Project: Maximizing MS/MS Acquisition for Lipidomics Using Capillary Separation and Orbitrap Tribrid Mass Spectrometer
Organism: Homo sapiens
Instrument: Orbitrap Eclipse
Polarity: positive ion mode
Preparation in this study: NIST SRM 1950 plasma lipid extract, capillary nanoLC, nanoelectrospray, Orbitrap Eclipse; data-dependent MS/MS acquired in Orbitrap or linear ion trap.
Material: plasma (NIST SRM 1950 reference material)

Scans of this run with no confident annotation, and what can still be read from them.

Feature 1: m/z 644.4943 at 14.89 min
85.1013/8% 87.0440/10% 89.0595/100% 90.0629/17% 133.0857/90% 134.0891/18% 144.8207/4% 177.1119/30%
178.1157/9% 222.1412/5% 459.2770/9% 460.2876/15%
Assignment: Ion C32H70NO11+, likely [M+NH4]+ of C32H66O11; structure open. Class: Organooxygen compounds. (p = 0.86).
Annotated peaks: 177.1119 = C8H17O4+; 133.0857 = C6H13O3+; 89.0595 = C4H9O2+; 87.0440 = C4H7O2+; 85.1013 = C6H13+
Structure candidates for C32H66O11 [M+NH4]+, most likely first: 37% CCCCCCCCCCCCOCCOCCOCCOCCOCCOCCOCCOCCOCCOCCO; 6% CC(C)CC(C)CC(CC(C)C)OCCOCCOCCOCCOCCOCCOCCOCCOCCOCCO; 4% CCCCCCCCCCC(C)OCCOCCOCCOCCOCCOCCOCCOCCOCCOCCO (in silico); 53% none of these

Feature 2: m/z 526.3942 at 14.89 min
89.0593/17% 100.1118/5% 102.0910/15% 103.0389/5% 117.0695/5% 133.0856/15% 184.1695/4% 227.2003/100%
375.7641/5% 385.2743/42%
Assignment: Tentative composition C26H56NO9+. This spectrum alone may not be enough to confirm it. (p = 0.63).
Annotated peaks: 227.2003 = C14H27O2+; 184.1695 = C11H22NO+; 133.0856 = C6H13O3+; 117.0695 = C9H9+; 103.0389 = C4H7O3+; 89.0593 = C4H9O2+
Structure candidates for C26H52O9 [M+NH4]+, most likely first: 9% CCCCCCCCCCCCOCCOCCOCCOCCOCCOCCOCC(=O)O; 3% CCCCCCCCOCCOCCOCCOCCOCCOCCOCC(=O)OC(C)(C)C; 88% none of these

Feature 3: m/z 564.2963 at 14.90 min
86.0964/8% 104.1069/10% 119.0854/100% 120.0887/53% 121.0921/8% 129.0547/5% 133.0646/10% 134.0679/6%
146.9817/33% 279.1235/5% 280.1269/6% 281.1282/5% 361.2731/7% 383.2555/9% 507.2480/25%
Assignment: By mass alone: 129.0547 C6H9O3+, 119.0854 C9H11+, 104.1069 C5H14NO+, 86.0964 C5H12N+. No confident formula. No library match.

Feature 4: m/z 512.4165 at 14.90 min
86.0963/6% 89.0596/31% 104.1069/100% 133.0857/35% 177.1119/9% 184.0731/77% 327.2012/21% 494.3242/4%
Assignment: By mass alone: 133.0857 C6H13O3+, 104.1069 C5H14NO+, 89.0596 C4H9O2+, 86.0963 C5H12N+. Commonly read as 133.0857 (polyethylene glycol unit), 104.1069 (choline), 89.0596 (polyethylene glycol unit), though other structures fit. No confident formula. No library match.

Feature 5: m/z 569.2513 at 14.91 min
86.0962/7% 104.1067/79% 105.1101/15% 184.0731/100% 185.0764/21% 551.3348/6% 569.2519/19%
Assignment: By mass alone: 104.1067 C5H14NO+, 86.0962 C5H12N+. Commonly read as 104.1067 (choline), though other structures fit. No confident formula. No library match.

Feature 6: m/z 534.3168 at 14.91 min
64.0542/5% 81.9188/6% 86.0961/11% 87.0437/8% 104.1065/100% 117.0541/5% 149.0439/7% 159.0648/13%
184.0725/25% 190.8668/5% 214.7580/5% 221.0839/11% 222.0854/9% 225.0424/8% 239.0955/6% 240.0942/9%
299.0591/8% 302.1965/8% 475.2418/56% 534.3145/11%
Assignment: A weak lead: LPC 16:0;O, C24H50NO8P, [M+Na]+. (p = 0.90).
Annotated peaks: 534.3145 = precursor; 475.2418 = C21H41NaO8P+ loss of C3H9N; 222.0854 = C6H18NNaO4P+; 159.0648 = C7H11O4+; 149.0439 = C5H9O5+; 117.0541 = C5H9O3+; 104.1065 = C5H14NO+; 87.0437 = C4H7O2+; 86.0961 = C5H12N+

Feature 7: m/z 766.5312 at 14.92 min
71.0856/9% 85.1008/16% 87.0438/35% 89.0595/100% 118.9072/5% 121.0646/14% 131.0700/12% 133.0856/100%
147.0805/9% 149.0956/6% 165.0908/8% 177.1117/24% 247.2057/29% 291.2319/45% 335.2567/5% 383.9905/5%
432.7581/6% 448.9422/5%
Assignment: [M+NH4]+ of C39H72O13; a weak lead is CCCCCCCCCc1ccc(OCCOCCOCCOCCOCCOCCOCCOCCOCCOCCOCCOCCO)cc1 or something close to it. (p = 0.52).
Annotated peaks: 335.2567 = C21H35O3+; 291.2319 = C19H31O2+; 247.2057 = C17H27O+; 177.1117 = C8H17O4+; 165.0908 = C10H13O2+; 149.0956 = C10H13O+; 147.0805 = C10H11O+; 133.0856 = C6H13O3+; 131.0700 = C6H11O3+; 121.0646 = C8H9O+; 89.0595 = C4H9O2+; 87.0438 = C4H7O2+; 85.1008 = C6H13+; 71.0856 = C5H11+
Structure candidates for C39H72O13 [M+NH4]+, most likely first: 33% CCCCCCCCCc1ccc(OCCOCCOCCOCCOCCOCCOCCOCCOCCOCCOCCOCCO)cc1; 4% CCCCCCC(C)(C)c1ccc(OCCOCCOCCOCCOCCOCCOCCOCCOCCOCCOCCOCCO)cc1; 63% none of these

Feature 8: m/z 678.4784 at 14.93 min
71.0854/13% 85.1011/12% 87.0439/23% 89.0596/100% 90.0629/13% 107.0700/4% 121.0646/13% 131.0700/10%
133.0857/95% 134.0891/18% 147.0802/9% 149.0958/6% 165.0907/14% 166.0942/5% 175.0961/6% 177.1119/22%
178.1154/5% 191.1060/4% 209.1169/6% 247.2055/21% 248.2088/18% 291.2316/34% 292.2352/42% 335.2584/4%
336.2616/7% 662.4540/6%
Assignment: [M+NH4]+ of C35H64O11; a weak lead is CC(C)CCCCCCc1ccc(OCCOCCOCCOCCOCCOCCOCCOCCOCCOCCO)cc1 or something close to it. Class: Phenol ethers. (p = 0.52).
Annotated peaks: 335.2584 = C21H35O3+; 291.2316 = C19H31O2+; 247.2055 = C17H27O+; 209.1169 = C12H17O3+; 191.1060 = C12H15O2+; 177.1119 = C8H17O4+; 175.0961 = C8H15O4+; 165.0907 = C10H13O2+; 149.0958 = C10H13O+; 147.0802 = C10H11O+; 133.0857 = C6H13O3+; 131.0700 = C6H11O3+; 121.0646 = C8H9O+; 107.0700 = C4H11O3+; 89.0596 = C4H9O2+; 87.0439 = C4H7O2+; 85.1011 = C6H13+; 71.0854 = C5H11+
Structure candidates for C35H64O11 [M+NH4]+, most likely first: 29% CCCCCCCCCc1ccc(OCCOCCOCCOCCOCCOCCOCCOCCOCCOCCO)cc1; 14% CCCCCCC(C)(C)c1ccc(OCCOCCOCCOCCOCCOCCOCCOCCOCCOCCO)cc1; 6% CC(C)C(C)CC(C)(C)c1ccc(OCCOCCOCCOCCOCCOCCOCCOCCOCCOCCO)cc1; 3% CC(C)CCCCCCc1ccc(OCCOCCOCCOCCOCCOCCOCCOCCOCCOCCO)cc1; 48% none of these

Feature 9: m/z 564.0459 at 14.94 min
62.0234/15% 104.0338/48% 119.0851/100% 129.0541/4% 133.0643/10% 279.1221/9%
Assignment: By mass alone: 119.0851 C9H11+, 104.0338 C3H6NO3+. Formula candidates: C23H20NO12P2+ 0.12. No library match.

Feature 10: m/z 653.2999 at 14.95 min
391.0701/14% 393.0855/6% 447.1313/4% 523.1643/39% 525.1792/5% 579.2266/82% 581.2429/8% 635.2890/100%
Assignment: Neutral losses: H2O to 635.2890. Formula candidates: C34H45N4O7S+ 0.18. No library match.

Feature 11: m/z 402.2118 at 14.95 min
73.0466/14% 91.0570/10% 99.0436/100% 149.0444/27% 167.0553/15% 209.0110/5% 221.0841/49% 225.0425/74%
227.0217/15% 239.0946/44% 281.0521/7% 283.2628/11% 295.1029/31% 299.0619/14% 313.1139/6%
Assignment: Likely siloxane background ion. (p = 0.95)

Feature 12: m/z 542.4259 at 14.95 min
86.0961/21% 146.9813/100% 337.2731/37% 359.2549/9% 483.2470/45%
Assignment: Tentative composition C27H60NO9+. This spectrum alone may not be enough to confirm it.

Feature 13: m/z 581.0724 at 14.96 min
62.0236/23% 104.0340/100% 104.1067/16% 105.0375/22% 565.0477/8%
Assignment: By mass alone: 104.1067 C5H14NO+, 104.0340 C3H6NO3+. Commonly read as 104.1067 (choline), though other structures fit. No confident formula. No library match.

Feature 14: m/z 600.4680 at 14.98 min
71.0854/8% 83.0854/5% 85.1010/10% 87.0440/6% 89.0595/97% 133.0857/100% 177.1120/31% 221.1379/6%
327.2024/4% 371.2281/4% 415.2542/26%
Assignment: [M+NH4]+ of C30H62O10; probably Polidocanol, CCCCCCCCCCCCOCCOCCOCCOCCOCCOCCOCCOCCOCCO or a near isomer. (p = 0.71).
Annotated peaks: 221.1379 = C10H21O5+; 177.1120 = C8H17O4+; 133.0857 = C6H13O3+; 89.0595 = C4H9O2+; 87.0440 = C4H7O2+; 85.1010 = C6H13+; 83.0854 = C6H11+; 71.0854 = C5H11+
Structure candidates for C30H62O10 [M+NH4]+, most likely first: 71% Polidocanol, CCCCCCCCCCCCOCCOCCOCCOCCOCCOCCOCCOCCOCCO; 29% none of these

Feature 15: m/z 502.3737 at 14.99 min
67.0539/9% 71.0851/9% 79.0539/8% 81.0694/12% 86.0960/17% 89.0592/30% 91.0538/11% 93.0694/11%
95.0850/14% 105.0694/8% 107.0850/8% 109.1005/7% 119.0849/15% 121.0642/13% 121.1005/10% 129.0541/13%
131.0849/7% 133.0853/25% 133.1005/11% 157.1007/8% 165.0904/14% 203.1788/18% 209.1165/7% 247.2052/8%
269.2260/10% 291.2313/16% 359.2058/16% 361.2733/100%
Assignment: The ion is C27H52NO7+. (p = 0.95).
Annotated peaks: 359.2058 = C18H31O7+; 269.2260 = C20H29+; 247.2052 = C17H27O+; 209.1165 = C12H17O3+; 203.1788 = C15H23+; 165.0904 = C10H13O2+; 157.1007 = C12H13+; 133.1005 = C10H13+; 131.0849 = C10H11+; 129.0541 = C6H9O3+; 121.1005 = C9H13+; 121.0642 = C8H9O+; 119.0849 = C9H11+; 109.1005 = C8H13+; 107.0850 = C8H11+; 105.0694 = C8H9+; 95.0850 = C7H11+; 93.0694 = C7H9+; 91.0538 = C7H7+; 81.0694 = C6H9+; 79.0539 = C6H7+; 71.0851 = C5H11+; 67.0539 = C5H7+

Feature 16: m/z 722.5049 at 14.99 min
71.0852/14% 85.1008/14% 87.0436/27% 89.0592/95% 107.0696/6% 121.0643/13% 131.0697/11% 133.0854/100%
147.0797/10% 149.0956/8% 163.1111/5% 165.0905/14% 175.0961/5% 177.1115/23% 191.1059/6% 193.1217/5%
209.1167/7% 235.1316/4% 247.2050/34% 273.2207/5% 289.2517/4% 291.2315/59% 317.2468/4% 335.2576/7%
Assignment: [M+NH4]+ of C37H68O12; a weak lead is CCCCCCCCCc1ccc(OCCOCCOCCOCCOCCOCCOCCOCCOCCOCCOCCO)cc1 or something close to it. Class: Phenol ethers. (p = 0.52).
Annotated peaks: 335.2576 = C21H35O3+; 317.2468 = C21H33O2+; 291.2315 = C19H31O2+; 289.2517 = C20H33O+; 273.2207 = C19H29O+; 247.2050 = C17H27O+; 235.1316 = C14H19O3+; 209.1167 = C12H17O3+; 193.1217 = C12H17O2+; 191.1059 = C12H15O2+; 177.1115 = C8H17O4+; 175.0961 = C8H15O4+; 165.0905 = C10H13O2+; 163.1111 = C11H15O+; 149.0956 = C10H13O+; 147.0797 = C10H11O+; 133.0854 = C6H13O3+; 131.0697 = C6H11O3+; 121.0643 = C8H9O+; 107.0696 = C4H11O3+; 89.0592 = C4H9O2+; 87.0436 = C4H7O2+; 85.1008 = C6H13+; 71.0852 = C5H11+
Structure candidates for C37H68O12 [M+NH4]+, most likely first: 37% CCCCCCCCCc1ccc(OCCOCCOCCOCCOCCOCCOCCOCCOCCOCCOCCO)cc1; 11% CCCCCCC(C)(C)c1ccc(OCCOCCOCCOCCOCCOCCOCCOCCOCCOCCOCCO)cc1; 6% CCC(C)CCC(CC)c1ccc(OCCOCCOCCOCCOCCOCCOCCOCCOCCOCCOCCO)cc1; 46% none of these

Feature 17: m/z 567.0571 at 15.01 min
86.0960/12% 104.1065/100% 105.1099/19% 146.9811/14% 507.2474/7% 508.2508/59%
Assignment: By mass alone: 104.1065 C5H14NO+, 86.0960 C5H12N+. Commonly read as 104.1065 (choline), though other structures fit. No confident formula. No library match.

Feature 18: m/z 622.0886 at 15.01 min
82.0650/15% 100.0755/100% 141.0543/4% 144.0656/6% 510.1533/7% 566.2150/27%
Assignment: By mass alone: 144.0656 C6H10NO3+, 100.0755 C5H10NO+, 82.0650 C5H8N+. No confident formula. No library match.

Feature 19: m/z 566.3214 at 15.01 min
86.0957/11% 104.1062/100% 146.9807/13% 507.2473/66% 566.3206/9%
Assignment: A weak lead: LPC 20:4, C28H50NO7P, [M+Na]+. (p = 0.54).
Annotated peaks: 566.3206 = precursor; 507.2473 = C25H41NaO7P+ loss of C3H9N; 146.9807 = C2H5NaO4P+; 104.1062 = C5H14NO+; 86.0957 = C5H12N+
